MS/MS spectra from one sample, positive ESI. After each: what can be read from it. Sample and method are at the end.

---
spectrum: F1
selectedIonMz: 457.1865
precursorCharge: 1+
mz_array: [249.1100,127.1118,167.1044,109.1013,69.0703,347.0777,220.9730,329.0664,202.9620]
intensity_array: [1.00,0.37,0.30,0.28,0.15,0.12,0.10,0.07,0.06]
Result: Tentative composition C20H34NaO8S+. Another ion of the same compound would help confirm this. Estimated probability 0.73. Retention 3.5 min.
Assigned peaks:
347.0777 C12H20NaO8S+
329.0664 C12H18NaO7S+
249.1100 C12H18NaO4+
220.9730 C4H6NaO7S+
202.9620 C4H4NaO6S+
167.1044 C8H16NaO2+
127.1118 C8H15O+
109.1013 C8H13+
69.0703 C5H9+

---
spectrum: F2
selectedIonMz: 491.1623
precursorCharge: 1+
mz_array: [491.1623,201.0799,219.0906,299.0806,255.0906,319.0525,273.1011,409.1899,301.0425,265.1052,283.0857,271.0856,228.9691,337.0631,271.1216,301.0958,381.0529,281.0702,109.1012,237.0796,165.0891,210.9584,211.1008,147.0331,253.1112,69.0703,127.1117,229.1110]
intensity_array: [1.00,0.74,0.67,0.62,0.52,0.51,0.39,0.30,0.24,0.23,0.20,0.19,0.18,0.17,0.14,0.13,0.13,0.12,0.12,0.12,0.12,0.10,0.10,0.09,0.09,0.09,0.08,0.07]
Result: By mass alone: 127.1117 C8H15O+, 109.1012 C8H13+, 69.0703 C5H9+. No confident formula. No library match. Retention 3.5 min.

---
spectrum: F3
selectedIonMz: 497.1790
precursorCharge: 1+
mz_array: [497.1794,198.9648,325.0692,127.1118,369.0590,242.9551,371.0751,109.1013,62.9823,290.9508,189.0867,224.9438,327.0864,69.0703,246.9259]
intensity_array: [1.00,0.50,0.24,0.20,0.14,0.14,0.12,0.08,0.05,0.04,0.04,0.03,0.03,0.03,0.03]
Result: By mass alone: 127.1118 C8H15O+, 109.1013 C8H13+, 69.0703 C5H9+. No confident formula. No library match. Retention 3.5 min.

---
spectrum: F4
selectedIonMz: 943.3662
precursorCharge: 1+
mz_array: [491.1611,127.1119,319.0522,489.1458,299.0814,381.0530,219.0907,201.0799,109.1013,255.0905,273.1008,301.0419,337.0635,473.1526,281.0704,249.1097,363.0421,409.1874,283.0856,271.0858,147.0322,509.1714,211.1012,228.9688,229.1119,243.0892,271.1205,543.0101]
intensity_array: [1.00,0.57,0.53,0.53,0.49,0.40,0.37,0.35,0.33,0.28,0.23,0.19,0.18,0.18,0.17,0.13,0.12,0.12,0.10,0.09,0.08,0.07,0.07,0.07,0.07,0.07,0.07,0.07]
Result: By mass alone: 127.1119 C8H15O+, 109.1013 C8H13+. No confident formula. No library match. Retention 3.5 min.

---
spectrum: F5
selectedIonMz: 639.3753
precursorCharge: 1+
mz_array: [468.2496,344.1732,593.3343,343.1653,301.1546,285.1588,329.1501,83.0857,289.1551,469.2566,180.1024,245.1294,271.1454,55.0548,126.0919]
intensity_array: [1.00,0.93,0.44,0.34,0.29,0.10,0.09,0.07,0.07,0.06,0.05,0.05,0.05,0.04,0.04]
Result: Tentative composition C35H51N4O7+. Likely class: Tetrapyrroles and derivatives. Estimated probability 0.77. Retention 3.5 min.
Assigned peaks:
593.3343 C33H45N4O6+
468.2496 C26H34N3O5+
344.1732 C19H24N2O4+•
343.1653 C19H23N2O4+
329.1501 C18H21N2O4+
301.1546 C17H21N2O3+
289.1551 C16H21N2O3+
245.1294 C14H17N2O2+
180.1024 C10H14NO2+
126.0919 C7H12NO+
83.0857 C6H11+
55.0548 C4H7+

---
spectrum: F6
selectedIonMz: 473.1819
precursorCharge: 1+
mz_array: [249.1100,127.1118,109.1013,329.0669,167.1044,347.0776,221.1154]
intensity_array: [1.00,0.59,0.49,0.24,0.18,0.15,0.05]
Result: Likely formula C20H34O9S ([M+Na]+, ion C20H34NaO9S+). Estimated probability 0.84. Retention 3.6 min.
Candidates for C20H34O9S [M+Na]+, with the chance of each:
1,4-bis(2-acetylhexoxy)-1,4-dioxobutane-2-sulfonic acid, CCCCC(COC(=O)CC(C(=O)OCC(CCCC)C(C)=O)S(=O)(=O)O)C(C)=O: 0.11
1,4-bis(2-ethylhexanoyloxy)-1,4-dioxobutane-2-sulfonic acid, CCCCC(CC)C(=O)OC(=O)CC(C(=O)OC(=O)C(CC)CCCC)S(=O)(=O)O: 0.06
CCCCCCCC(=O)OC(=O)CC(C(=O)OC(=O)CCCCCCC)S(=O)(=O)O (in silico): 0.03
other: 0.80
Assigned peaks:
347.0776 C12H20NaO8S+
329.0669 C12H18NaO7S+
249.1100 C12H18NaO4+
221.1154 C11H18NaO3+
167.1044 C8H16NaO2+
127.1118 C8H15O+
109.1013 C8H13+

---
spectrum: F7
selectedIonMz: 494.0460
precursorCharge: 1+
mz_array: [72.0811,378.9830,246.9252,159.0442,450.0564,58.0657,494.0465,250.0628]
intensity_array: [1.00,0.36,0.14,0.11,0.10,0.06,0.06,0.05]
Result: By mass alone: 72.0811 C4H10N+. Tentative formulas, best first: C18H18NNaO12P+ (82% of fragment height). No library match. Retention 3.6 min.

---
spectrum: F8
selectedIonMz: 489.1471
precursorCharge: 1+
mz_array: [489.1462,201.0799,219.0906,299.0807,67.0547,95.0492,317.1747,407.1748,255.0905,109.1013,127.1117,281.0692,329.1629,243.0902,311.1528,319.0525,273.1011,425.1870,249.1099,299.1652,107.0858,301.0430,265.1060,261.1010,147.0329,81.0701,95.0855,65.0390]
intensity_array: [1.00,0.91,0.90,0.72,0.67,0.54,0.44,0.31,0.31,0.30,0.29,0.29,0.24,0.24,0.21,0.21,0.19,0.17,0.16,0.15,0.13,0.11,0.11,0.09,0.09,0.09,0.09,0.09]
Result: By mass alone: 127.1117 C8H15O+, 109.1013 C8H13+, 107.0858 C8H11+, 95.0855 C7H11+, 95.0492 C6H7O+, 81.0701 C6H9+, 67.0547 C5H7+, 65.0390 C5H5+. No confident formula. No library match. Retention 3.6 min.

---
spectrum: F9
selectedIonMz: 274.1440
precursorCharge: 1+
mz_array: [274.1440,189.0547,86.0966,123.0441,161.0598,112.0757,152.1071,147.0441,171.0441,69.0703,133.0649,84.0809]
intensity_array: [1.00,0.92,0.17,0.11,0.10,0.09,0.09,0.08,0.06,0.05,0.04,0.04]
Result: [M+H]+ of C16H19NO3; best candidate, uncertain: O=C(C=CC=Cc1ccc(O)c(O)c1)N1CCCCC1. Likely class: Piperidines. Estimated probability 0.66. Retention 3.6 min.
Candidates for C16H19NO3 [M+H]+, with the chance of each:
O=C(C=CC=Cc1ccc(O)c(O)c1)N1CCCCC1: 0.66
other: 0.34
Assigned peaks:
274.1440 C16H20NO3+ (precursor)
189.0547 C11H9O3+
171.0441 C11H7O2+
161.0598 C10H9O2+
152.1071 C9H14NO+
147.0441 C9H7O2+
133.0649 C9H9O+
123.0441 C7H7O2+
112.0757 C6H10NO+
86.0966 C5H12N+
84.0809 C5H10N+
69.0703 C5H9+

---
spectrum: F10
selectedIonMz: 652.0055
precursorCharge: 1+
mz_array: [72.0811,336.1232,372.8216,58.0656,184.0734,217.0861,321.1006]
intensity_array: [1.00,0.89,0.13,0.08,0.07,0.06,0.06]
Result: By mass alone: 72.0811 C4H10N+, 58.0656 C3H8N+. No confident formula. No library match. Retention 3.6 min.

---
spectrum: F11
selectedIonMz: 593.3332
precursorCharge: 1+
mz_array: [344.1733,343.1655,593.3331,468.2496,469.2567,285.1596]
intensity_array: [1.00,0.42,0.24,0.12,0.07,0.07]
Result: Likely formula C33H44N4O6 ([M+H]+, ion C33H45N4O6+). Likely class: Tetrapyrroles and derivatives. Estimated probability 0.74. Retention 3.6 min.
Candidates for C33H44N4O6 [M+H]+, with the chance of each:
CCC1=C(C)C(Cc2[nH]c(C=C3N=C(CC4NC(=O)C(C)C4CC)C(C)=C3CCC(=O)O)c(CCC(=O)O)c2C)NC1=O (in silico): 0.16
other: 0.84
Assigned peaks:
593.3331 C33H45N4O6+ (precursor)
468.2496 C26H34N3O5+
344.1733 C19H24N2O4+•
343.1655 C19H23N2O4+
285.1596 C17H21N2O2+

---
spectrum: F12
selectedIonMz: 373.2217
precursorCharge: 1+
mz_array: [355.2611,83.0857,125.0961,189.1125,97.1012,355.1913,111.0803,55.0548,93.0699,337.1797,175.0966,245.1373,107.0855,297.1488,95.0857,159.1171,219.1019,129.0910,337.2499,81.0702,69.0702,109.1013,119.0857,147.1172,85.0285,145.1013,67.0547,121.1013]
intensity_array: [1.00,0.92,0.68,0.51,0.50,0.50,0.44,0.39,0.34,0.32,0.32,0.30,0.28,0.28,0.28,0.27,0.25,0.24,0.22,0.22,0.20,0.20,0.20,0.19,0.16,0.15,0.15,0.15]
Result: Tentative composition C19H33O7+. A better scan would help confirm this. Estimated probability 0.84. Retention 3.7 min.
Assigned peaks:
189.1125 C9H17O4+
175.0966 C8H15O4+
159.1171 C12H15+
147.1172 C11H15+
145.1013 C11H13+
129.0910 C7H13O2+
125.0961 C8H13O+
121.1013 C9H13+
119.0857 C9H11+
111.0803 C7H11O+
109.1013 C8H13+
107.0855 C8H11+
97.1012 C7H13+
95.0857 C7H11+
93.0699 C7H9+
85.0285 C4H5O2+
83.0857 C6H11+
81.0702 C6H9+
69.0702 C5H9+
67.0547 C5H7+
55.0548 C4H7+

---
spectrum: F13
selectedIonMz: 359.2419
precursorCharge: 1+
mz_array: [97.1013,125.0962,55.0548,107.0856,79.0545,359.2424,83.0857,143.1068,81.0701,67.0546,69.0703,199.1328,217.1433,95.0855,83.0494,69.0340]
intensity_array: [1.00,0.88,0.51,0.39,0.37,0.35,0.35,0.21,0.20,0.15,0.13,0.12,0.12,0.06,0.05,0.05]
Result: By mass alone: 143.1068 C8H15O2+, 125.0962 C8H13O+, 107.0856 C8H11+, 97.1013 C7H13+, 95.0855 C7H11+, 83.0857 C6H11+, 83.0494 C5H7O+, 81.0701 C6H9+, 79.0545 C6H7+, 69.0703 C5H9+, 67.0546 C5H7+. No confident formula. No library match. Retention 3.7 min.

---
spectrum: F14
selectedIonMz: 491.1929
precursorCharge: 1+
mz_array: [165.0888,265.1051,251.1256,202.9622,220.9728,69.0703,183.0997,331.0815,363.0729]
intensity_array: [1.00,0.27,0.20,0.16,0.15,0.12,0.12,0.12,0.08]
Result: Tentative composition C20H36NaO10S+. Another ion of the same compound would help confirm this. Estimated probability 0.74. Retention 3.7 min.
Assigned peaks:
363.0729 C12H20NaO9S+
331.0815 C12H20NaO7S+
251.1256 C12H20NaO4+
220.9728 C4H6NaO7S+
202.9622 C4H4NaO6S+
183.0997 C8H16NaO3+
165.0888 C8H14NaO2+
69.0703 C5H9+

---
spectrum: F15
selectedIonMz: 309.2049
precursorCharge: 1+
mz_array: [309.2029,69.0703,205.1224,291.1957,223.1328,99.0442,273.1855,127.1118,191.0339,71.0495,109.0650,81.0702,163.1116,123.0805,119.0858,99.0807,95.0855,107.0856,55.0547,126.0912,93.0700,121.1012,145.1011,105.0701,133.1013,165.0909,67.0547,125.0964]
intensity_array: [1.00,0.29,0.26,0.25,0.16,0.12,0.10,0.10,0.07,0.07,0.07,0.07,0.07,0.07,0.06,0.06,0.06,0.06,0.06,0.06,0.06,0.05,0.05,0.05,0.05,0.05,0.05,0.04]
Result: By mass alone: 163.1116 C11H15O+, 145.1011 C11H13+, 133.1013 C10H13+, 127.1118 C8H15O+, 125.0964 C8H13O+, 123.0805 C8H11O+, 121.1012 C9H13+, 119.0858 C9H11+, 109.0650 C7H9O+, 107.0856 C8H11+, 105.0701 C8H9+, 99.0807 C6H11O+, 99.0442 C5H7O2+, 95.0855 C7H11+, 93.0700 C7H9+, 81.0702 C6H9+, 71.0495 C4H7O+, 69.0703 C5H9+, 67.0547 C5H7+, 55.0547 C4H7+. No confident formula. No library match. Retention 3.7 min.

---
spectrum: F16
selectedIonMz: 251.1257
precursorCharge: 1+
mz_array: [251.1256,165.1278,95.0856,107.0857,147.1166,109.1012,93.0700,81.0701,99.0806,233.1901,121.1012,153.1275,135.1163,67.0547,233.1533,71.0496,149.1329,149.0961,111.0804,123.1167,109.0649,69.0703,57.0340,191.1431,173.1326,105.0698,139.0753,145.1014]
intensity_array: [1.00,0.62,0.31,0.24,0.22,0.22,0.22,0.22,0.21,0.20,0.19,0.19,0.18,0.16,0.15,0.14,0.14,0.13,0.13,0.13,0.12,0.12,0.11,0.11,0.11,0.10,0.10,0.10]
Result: Likely formula C12H20O4 ([M+Na]+, ion C12H20NaO4+). Another ion of the same compound would help confirm this. Estimated probability 0.85. Retention 3.7 min.
Assigned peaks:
251.1256 C12H20NaO4+ (precursor)
165.1278 C11H17O+
153.1275 C10H17O+
149.1329 C11H17+
149.0961 C10H13O+
147.1166 C11H15+
145.1014 C11H13+
139.0753 C8H11O2+
135.1163 C10H15+
123.1167 C9H15+
121.1012 C9H13+
111.0804 C7H11O+
109.1012 C8H13+
109.0649 C7H9O+
107.0857 C8H11+
105.0698 C8H9+
99.0806 C6H11O+
95.0856 C7H11+
93.0700 C7H9+
81.0701 C6H9+
71.0496 C4H7O+
69.0703 C5H9+
67.0547 C5H7+
57.0340 C3H5O+

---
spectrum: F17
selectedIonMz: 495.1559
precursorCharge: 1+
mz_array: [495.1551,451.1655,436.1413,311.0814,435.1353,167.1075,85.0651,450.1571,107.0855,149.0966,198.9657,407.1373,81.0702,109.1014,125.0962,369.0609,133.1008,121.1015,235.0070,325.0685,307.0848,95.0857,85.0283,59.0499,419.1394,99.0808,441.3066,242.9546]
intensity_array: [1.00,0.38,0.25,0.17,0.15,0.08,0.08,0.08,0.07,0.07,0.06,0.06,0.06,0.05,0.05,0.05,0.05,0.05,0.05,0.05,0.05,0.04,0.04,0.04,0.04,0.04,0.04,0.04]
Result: Losses from the precursor: CO2 to 451.1655, C2H4O2 to 435.1353. By mass alone: 149.0966 C10H13O+, 125.0962 C8H13O+, 121.1015 C9H13+, 109.1014 C8H13+, 107.0855 C8H11+, 99.0808 C6H11O+, 95.0857 C7H11+, 85.0651 C5H9O+, 85.0283 C4H5O2+, 81.0702 C6H9+. No confident formula. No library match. Retention 3.7 min.

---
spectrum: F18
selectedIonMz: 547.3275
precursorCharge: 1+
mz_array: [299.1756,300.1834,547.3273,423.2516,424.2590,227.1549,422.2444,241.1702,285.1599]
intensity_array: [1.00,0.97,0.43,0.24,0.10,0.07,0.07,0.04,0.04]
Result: Likely formula C32H42N4O4 ([M+H]+, ion C32H43N4O4+). Estimated probability 0.79. Retention 3.7 min.
Assigned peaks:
547.3273 C32H43N4O4+ (precursor)
424.2590 C25H34N3O3+
423.2516 C25H33N3O3+•
422.2444 C25H32N3O3+
300.1834 C18H24N2O2+•
299.1756 C18H23N2O2+
285.1599 C17H21N2O2+
241.1702 C16H21N2+
227.1549 C15H19N2+

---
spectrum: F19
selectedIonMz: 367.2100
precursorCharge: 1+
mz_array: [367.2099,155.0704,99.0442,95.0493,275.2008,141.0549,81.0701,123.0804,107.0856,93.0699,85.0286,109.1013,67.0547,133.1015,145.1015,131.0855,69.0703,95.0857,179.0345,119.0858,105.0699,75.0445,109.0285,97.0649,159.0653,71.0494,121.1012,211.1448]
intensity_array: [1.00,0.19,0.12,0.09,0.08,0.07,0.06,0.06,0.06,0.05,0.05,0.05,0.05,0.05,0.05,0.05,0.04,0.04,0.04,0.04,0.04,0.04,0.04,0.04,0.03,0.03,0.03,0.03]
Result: Tentative composition C18H32NaO6+. The call may need more than this one scan. Estimated probability 0.62. Retention 3.7 min.
Assigned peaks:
367.2099 C18H32NaO6+ (precursor)
275.2008 C18H27O2+
159.0653 C7H11O4+
155.0704 C8H11O3+
145.1015 C11H13+
141.0549 C7H9O3+
133.1015 C10H13+
131.0855 C10H11+
123.0804 C8H11O+
121.1012 C9H13+
119.0858 C9H11+
109.1013 C8H13+
109.0285 C6H5O2+
107.0856 C8H11+
105.0699 C8H9+
99.0442 C5H7O2+
97.0649 C6H9O+
95.0857 C7H11+
95.0493 C6H7O+
93.0699 C7H9+
85.0286 C4H5O2+
81.0701 C6H9+
75.0445 C3H7O2+
71.0494 C4H7O+
69.0703 C5H9+
67.0547 C5H7+

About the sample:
Sample origin: Homo sapiens
Mass spectrometer: Q Exactive
Preparation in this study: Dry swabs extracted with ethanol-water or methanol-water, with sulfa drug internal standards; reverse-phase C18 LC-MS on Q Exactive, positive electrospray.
Clinical group: Staphylococcus aureus device infection
Material: feces swab
Method: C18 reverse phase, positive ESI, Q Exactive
Time: day 3
Treatment: bacteriophage therapy with antibiotics
Extract: ethanol-water (9:1)
Dataset: Bacteriophage
